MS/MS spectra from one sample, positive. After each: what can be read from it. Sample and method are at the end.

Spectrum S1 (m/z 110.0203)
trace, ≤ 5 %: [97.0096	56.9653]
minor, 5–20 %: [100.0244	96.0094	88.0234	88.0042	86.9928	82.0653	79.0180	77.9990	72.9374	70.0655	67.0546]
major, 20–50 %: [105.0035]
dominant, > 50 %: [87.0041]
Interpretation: Probably not a sample metabolite as such: magnesium adduct ion, MgC2H4N3O+. tR 3.0 min.

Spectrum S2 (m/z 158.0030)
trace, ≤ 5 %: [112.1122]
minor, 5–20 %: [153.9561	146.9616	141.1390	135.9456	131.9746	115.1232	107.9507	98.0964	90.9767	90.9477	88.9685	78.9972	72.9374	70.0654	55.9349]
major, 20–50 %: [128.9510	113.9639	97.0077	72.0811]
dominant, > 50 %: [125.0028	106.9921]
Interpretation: No annotation. tR 3.0 min.

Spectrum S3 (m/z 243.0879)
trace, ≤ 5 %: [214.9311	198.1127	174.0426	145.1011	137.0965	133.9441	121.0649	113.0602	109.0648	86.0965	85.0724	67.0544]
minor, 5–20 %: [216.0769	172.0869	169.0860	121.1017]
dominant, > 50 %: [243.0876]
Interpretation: [M+H]+ of C12H10N4O2; a weak lead is lumichrome, Cc1cc2nc3[nH]c(=O)[nH]c(=O)c3nc2cc1C or something close to it. tR 3.0 min.

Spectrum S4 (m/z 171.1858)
trace, ≤ 5 %: [88.9526	72.0446]
minor, 5–20 %: [171.1856 [C10H23N2+ precursor]	148.9769	130.9668	128.1434 [C8H18N+]	113.1074 [C6H13N2+]	101.1156	89.0710	86.0965 [C5H12N+]	72.0810 [C4H10N+]]
major, 20–50 %: [142.1467]
dominant, > 50 %: [100.1121 [C6H14N+]]
Interpretation: Ion C10H23N2+, likely [M+H]+ of C10H22N2; structure open. tR 3.0 min.
Ranked candidates for C10H22N2 [M+H]+: N,N,N',N'-tetraethylethene-1,2-diamine, CCN(C=CN(CC)CC)CC: 17%; none of these: 83%

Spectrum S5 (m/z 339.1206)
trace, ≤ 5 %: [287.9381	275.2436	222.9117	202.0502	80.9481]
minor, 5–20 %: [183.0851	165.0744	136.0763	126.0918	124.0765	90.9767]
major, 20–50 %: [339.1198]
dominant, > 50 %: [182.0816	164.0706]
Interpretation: Ion formula C18H20NaO5+; adduct and structure open. This ion alone may not settle the call. Much of the strong signal is not assigned to this ion. tR 3.1 min.

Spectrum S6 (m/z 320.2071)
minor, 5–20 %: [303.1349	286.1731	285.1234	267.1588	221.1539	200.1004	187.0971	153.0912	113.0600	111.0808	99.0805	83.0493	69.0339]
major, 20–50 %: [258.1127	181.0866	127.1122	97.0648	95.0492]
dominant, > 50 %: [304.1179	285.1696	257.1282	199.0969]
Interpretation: Best ion formula, uncertain: C15H30NO6+. This scan alone may not settle the call. tR 3.1 min.

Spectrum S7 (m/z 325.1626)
trace, ≤ 5 %: [308.7921	281.1725 [C14H26NaO4+]	272.1503	257.1528	173.1321 [C13H17+]	152.0231	144.1588	131.0853 [C10H11+]	125.1009	115.9021	107.0736	105.0700 [C8H9+]	97.0647 [C6H9O+]	95.0854 [C7H11+]	93.0945	92.0186	64.9778	57.0341 [C3H5O+]	53.9522]
minor, 5–20 %: [123.0806 [C8H11O+]]
major, 20–50 %: [59.0496 [C3H7O+]]
dominant, > 50 %: [325.1624 [C15H26NaO6+ precursor]]
Interpretation: Best ion formula, uncertain: C15H26NaO6+. This scan alone may not settle the call. tR 3.1 min.

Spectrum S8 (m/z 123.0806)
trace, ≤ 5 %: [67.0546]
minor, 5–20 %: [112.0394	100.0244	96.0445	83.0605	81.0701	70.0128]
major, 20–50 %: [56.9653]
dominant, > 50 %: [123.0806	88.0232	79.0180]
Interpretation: Ion C8H11O+, likely [M+H]+ of C8H10O; structure open. tR 3.1 min.

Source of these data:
Organism or sample type: Mus musculus
MS platform: Q Exactive
Study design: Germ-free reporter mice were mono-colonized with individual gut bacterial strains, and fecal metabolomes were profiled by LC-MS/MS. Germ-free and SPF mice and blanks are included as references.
Run details: material: feces
Study: Mono-Colonized GF Reporter Mice
Tags: Germ-free, Mouse
